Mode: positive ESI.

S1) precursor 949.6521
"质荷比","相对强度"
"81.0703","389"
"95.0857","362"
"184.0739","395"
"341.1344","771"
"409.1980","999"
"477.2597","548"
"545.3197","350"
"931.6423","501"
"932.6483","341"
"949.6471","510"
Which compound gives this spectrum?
Mass differences fit H2O to 931.6423. Low-mass fragments fit 95.0857 C7H11+, 81.0703 C6H9+. No formula scored well. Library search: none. Retention time: 268 s.

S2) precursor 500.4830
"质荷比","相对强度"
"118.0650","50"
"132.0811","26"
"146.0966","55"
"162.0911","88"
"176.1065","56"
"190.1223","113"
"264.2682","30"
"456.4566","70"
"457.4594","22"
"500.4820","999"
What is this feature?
Ion C34H62NO+, likely [M+H-2H2O]+ of C34H65NO3; structure open. This scan alone may not settle the call. Confidence 0.90. Retention time: 275 s.

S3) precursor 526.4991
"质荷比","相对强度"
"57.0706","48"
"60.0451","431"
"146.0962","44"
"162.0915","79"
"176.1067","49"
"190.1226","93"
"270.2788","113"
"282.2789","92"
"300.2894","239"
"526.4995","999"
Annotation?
Low-mass fragments fit 146.0962 C10H12N+, 60.0451 C2H6NO+, 57.0706 C4H9+. No formula scored well. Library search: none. Retention time: 284 s.

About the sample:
Sample origin: Mus musculus
Instrument: Q Exactive Plus
Study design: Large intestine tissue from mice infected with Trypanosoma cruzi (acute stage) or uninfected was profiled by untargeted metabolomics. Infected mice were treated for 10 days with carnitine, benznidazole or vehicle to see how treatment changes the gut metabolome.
Material: large intestine tissue
Intestine segment position: B
Time: 10 days of treatment
Treatment: carnitine
Health: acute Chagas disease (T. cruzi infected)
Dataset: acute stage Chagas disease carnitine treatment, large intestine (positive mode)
